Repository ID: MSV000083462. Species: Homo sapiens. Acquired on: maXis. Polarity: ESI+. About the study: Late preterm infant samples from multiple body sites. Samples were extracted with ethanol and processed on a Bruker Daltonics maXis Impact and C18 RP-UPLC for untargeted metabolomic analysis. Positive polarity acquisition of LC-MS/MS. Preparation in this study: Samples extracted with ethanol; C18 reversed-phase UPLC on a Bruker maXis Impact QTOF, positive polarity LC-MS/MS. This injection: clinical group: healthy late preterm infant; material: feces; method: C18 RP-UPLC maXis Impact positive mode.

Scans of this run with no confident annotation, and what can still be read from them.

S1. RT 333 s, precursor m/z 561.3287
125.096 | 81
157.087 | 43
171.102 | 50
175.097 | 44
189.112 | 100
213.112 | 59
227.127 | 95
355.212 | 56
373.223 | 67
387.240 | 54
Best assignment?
Tentative composition C28H49O11+.
Assigned peaks: m/z 125.096 C8H13O+; m/z 157.087 C8H13O3+; m/z 171.102 C9H15O3+; m/z 175.097 C8H15O4+; m/z 189.112 C9H17O4+; m/z 213.112 C11H17O4+; m/z 227.127 C12H19O4+; m/z 355.212 C19H31O6+; m/z 373.223 C19H33O7+; m/z 387.240 C20H35O7+

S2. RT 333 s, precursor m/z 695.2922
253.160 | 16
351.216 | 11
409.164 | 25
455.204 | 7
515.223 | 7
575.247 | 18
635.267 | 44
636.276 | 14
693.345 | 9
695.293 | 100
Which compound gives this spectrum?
Likely formula C32H48O15 ([M+Na]+, ion C32H48NaO15+). This scan alone may not settle the call.
Assigned peaks: m/z 253.160 C18H21O+; m/z 455.204 C24H32NaO7+; m/z 515.223 C26H36NaO9+; m/z 635.267 C30H44NaO13+; m/z 695.293 C32H48NaO15+ (precursor)

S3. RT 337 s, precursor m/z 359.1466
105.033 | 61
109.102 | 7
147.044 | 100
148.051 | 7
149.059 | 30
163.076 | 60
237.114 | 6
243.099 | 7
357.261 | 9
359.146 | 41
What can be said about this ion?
By mass alone: 109.102 C8H13+. Ranked ion formulas (unconfirmed): C20H23O6+ (87% of fragment height); C15H23N2O8+ (95% of fragment height).

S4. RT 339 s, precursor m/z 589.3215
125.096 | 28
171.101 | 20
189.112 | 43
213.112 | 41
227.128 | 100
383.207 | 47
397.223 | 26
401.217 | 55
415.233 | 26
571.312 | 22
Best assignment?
Tentative composition C29H49O12+.
Assigned peaks: m/z 125.096 C8H13O+; m/z 171.101 C9H15O3+; m/z 189.112 C9H17O4+; m/z 213.112 C11H17O4+; m/z 227.128 C12H19O4+; m/z 383.207 C20H31O7+; m/z 397.223 C21H33O7+; m/z 401.217 C20H33O8+; m/z 415.233 C21H35O8+; m/z 571.312 C29H47O11+

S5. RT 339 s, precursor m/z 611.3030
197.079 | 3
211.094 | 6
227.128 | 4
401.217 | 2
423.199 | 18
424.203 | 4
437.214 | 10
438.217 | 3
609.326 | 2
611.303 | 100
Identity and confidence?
Tentative composition C29H48NaO12+.
Assigned peaks: m/z 211.094 C9H16NaO4+; m/z 611.303 C29H48NaO12+ (precursor)

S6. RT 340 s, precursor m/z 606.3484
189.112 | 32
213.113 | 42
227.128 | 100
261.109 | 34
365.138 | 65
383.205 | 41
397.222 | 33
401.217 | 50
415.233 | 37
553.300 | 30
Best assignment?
Tentative composition C29H52NO12+.
Assigned peaks: m/z 189.112 C9H17O4+; m/z 213.113 C11H17O4+; m/z 227.128 C12H19O4+; m/z 383.205 C20H31O7+; m/z 397.222 C21H33O7+; m/z 401.217 C20H33O8+; m/z 415.233 C21H35O8+; m/z 553.300 C29H45O10+

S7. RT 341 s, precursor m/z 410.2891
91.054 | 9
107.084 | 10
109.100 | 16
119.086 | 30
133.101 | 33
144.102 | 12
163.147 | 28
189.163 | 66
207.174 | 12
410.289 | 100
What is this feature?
Likely formula C23H39NO5 ([M+H]+, ion C23H40NO5+).
Assigned peaks: m/z 91.054 C7H7+; m/z 107.084 C8H11+; m/z 109.100 C8H13+; m/z 119.086 C9H11+; m/z 133.101 C10H13+; m/z 144.102 C7H14NO2+; m/z 163.147 C12H19+; m/z 189.163 C14H21+; m/z 207.174 C14H23O+; m/z 410.289 C23H40NO5+ (precursor)

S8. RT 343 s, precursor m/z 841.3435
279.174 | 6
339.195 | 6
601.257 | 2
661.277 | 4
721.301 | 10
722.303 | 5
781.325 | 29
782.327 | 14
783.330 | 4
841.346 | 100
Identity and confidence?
Neutral losses: C2H4O2 to 781.325, C6H12O6 to 661.277.

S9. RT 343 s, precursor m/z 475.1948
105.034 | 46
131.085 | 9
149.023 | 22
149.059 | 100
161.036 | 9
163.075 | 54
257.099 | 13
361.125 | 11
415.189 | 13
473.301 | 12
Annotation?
Likely formula C25H30O9 ([M+H]+, ion C25H31O9+). Likely class: Benzene and substituted derivatives. Another ion of the same compound would help confirm this.
Assigned peaks: m/z 105.034 C7H5O+; m/z 131.085 C10H11+; m/z 149.023 C8H5O3+; m/z 149.059 C9H9O2+; m/z 163.075 C10H11O2+; m/z 257.099 C19H13O+; m/z 361.125 C19H21O7+

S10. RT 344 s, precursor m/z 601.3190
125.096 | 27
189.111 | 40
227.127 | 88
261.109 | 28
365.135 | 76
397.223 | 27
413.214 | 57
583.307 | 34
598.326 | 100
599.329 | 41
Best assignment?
Likely formula C30H48O12 ([M+H]+, ion C30H49O12+). This scan alone may not settle the call.
Assigned peaks: m/z 125.096 C8H13O+; m/z 189.111 C9H17O4+; m/z 227.127 C12H19O4+; m/z 397.223 C21H33O7+; m/z 413.214 C21H33O8+; m/z 583.307 C30H47O11+

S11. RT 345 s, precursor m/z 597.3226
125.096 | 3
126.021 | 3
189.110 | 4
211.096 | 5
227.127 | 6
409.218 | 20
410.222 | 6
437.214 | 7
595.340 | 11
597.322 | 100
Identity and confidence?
Tentative composition C29H50NaO11+.
Assigned peaks: m/z 437.214 C21H34NaO8+; m/z 597.322 C29H50NaO11+ (precursor)

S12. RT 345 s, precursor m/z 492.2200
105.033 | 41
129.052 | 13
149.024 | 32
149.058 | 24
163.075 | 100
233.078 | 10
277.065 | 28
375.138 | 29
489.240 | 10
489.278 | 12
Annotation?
Tentative composition C25H34NO9+. Another ion of the same compound would help confirm this.
Assigned peaks: m/z 105.033 C7H5O+; m/z 149.024 C8H5O3+; m/z 163.075 C10H11O2+; m/z 233.078 C13H13O4+

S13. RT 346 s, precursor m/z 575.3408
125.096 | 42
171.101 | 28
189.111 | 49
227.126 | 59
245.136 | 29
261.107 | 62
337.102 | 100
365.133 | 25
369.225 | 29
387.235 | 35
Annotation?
Tentative composition C29H51O11+.
Assigned peaks: m/z 125.096 C8H13O+; m/z 171.101 C9H15O3+; m/z 189.111 C9H17O4+; m/z 227.126 C12H19O4+; m/z 245.136 C12H21O5+; m/z 369.225 C20H33O6+; m/z 387.235 C20H35O7+

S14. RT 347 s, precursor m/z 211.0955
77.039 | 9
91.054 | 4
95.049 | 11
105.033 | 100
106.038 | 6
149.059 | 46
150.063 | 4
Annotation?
Likely 2-(2-Hydroxyethoxy)ethyl benzoate, O=C(OCCOCCO)c1ccccc1 (C11H14O4, [M+H]+).
Chance of each structure for C11H14O4 [M+H]+: 2-(2-Hydroxyethoxy)ethyl benzoate, O=C(OCCOCCO)c1ccccc1 0.75; other 0.25
Assigned peaks: m/z 77.039 C6H5+ phenyl; m/z 95.049 C6H7O+; m/z 105.033 C7H5O+ benzoyl; m/z 149.059 C9H9O2+ (piece *CCOC(=O)c1ccccc1)

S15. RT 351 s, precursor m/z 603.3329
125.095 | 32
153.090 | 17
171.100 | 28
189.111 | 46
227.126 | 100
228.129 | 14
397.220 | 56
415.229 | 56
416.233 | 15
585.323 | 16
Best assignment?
Tentative composition C30H51O12+. Another ion of the same compound would help confirm this.
Assigned peaks: m/z 125.095 C8H13O+; m/z 153.090 C9H13O2+; m/z 171.100 C9H15O3+; m/z 189.111 C9H17O4+; m/z 227.126 C12H19O4+; m/z 397.220 C21H33O7+; m/z 415.229 C21H35O8+; m/z 585.323 C30H49O11+

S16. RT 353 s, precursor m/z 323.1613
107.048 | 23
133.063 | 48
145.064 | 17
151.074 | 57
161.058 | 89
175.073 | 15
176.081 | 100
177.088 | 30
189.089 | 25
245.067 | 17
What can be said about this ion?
Tentative composition C21H23O3+. This scan alone may not settle the call.
Assigned peaks: m/z 107.048 C7H7O+; m/z 133.063 C9H9O+; m/z 145.064 C10H9O+; m/z 151.074 C9H11O2+; m/z 161.058 C10H9O2+; m/z 189.089 C12H13O2+

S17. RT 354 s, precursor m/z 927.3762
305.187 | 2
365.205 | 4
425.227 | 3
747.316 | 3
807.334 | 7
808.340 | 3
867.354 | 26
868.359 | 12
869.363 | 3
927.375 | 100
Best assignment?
Neutral losses: C2H4O2 to 867.354, C6H12O6 to 747.316.

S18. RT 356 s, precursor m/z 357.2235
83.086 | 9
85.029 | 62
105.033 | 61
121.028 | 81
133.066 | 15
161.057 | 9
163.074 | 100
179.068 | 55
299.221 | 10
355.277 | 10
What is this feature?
By mass alone: 83.086 C6H11+.

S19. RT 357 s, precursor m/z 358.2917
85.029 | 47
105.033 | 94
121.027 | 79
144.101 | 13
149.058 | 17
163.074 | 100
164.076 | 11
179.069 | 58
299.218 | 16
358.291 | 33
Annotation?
Ion formula C20H40NO4+; adduct and structure open. Likely class: Fatty Acyls. This scan alone may not settle the call.
Assigned peaks: m/z 85.029 C4H5O2+; m/z 105.033 C7H5O+; m/z 121.027 C7H5O2+; m/z 144.101 C7H14NO2+; m/z 149.058 C9H9O2+; m/z 163.074 C10H11O2+

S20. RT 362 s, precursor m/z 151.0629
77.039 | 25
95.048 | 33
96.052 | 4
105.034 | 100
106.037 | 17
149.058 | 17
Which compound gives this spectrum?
Likely formula C6H6N4O ([M+H]+, ion C6H7N4O+). This scan alone may not settle the call.

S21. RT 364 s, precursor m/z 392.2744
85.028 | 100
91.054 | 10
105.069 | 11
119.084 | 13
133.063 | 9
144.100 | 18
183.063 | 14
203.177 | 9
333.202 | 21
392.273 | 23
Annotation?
Tentative composition C21H39NNaO4+. Another ion of the same compound would help confirm this.
Assigned peaks: m/z 91.054 C7H7+; m/z 183.063 C7H12NaO4+; m/z 333.202 C18H30NaO4+; m/z 392.273 C21H39NNaO4+ (precursor)

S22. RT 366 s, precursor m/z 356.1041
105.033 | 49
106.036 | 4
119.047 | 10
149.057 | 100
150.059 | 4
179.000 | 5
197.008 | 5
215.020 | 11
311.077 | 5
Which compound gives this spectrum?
Ranked ion formulas (unconfirmed): C15H19FN3O4S+ (95% of fragment height).

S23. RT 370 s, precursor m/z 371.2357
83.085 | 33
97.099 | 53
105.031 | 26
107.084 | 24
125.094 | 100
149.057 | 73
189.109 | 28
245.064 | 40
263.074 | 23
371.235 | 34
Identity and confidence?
By mass alone: 83.085 C6H11+.

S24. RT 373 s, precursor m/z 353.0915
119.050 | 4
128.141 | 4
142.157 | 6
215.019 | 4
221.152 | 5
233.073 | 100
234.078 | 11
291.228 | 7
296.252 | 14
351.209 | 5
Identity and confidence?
Ranked ion formulas (unconfirmed): C14H17N4O5S+ (63% of fragment height).

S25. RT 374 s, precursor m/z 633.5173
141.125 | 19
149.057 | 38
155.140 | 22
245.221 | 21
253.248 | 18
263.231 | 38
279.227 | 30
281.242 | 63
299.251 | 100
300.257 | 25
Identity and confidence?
Unknown.

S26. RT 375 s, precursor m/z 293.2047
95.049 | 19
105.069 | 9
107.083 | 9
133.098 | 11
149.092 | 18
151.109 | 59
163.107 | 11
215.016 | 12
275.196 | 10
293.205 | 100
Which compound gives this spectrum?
Neutral losses: H2O to 275.196. Ranked ion formulas (unconfirmed): C13H29N2O5+ (78% of fragment height). If right, neutral C13H28N2O5, [M+H]+. Under C13H29N2O5+: peaks explained: 275.196 C13H27N2O4+, 163.107 C6H15N2O3+, 151.109 C5H15N2O3+, 149.092 C5H13N2O3+, 133.098 C5H13N2O2+, 107.083 C3H11N2O2+, 105.069 C8H9+, 95.049 C6H7O+.

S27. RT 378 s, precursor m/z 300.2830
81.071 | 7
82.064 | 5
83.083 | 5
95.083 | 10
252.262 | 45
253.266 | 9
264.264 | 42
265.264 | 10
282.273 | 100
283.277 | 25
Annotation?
Neutral losses: H2O to 282.273, 2 H2O to 264.264. By mass alone: 81.071 C6H9+.

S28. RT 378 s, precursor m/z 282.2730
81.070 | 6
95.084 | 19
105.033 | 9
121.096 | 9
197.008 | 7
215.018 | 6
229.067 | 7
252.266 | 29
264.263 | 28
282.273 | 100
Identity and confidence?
Neutral losses: H2O to 264.263.

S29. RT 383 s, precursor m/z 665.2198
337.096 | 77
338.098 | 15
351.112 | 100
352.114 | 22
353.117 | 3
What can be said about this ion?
Ranked ion formulas (unconfirmed): C33H38NaO13+ (96% of fragment height).

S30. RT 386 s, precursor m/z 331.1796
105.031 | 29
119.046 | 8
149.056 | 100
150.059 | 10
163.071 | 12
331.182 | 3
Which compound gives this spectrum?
Ranked ion formulas (unconfirmed): C15H28N2O4P+ (89% of fragment height).

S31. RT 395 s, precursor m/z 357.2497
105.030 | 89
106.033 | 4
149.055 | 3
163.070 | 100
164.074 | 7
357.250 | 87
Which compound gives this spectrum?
Ranked ion formulas (unconfirmed): C17H33N4O4+ (80% of fragment height).

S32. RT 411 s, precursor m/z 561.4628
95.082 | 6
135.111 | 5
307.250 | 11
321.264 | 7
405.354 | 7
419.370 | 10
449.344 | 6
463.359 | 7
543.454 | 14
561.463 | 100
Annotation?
Neutral losses: H2O to 543.454.

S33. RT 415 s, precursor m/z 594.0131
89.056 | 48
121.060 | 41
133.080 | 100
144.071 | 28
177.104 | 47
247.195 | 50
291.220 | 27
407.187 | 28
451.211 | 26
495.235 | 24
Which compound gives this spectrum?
No annotation.

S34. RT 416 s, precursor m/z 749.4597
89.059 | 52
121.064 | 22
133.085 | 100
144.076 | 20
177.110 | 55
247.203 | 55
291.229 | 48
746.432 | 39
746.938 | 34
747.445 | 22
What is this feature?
By mass alone: 89.059 C4H9O2+. Possible markers: 89.059 (polyethylene glycol unit).
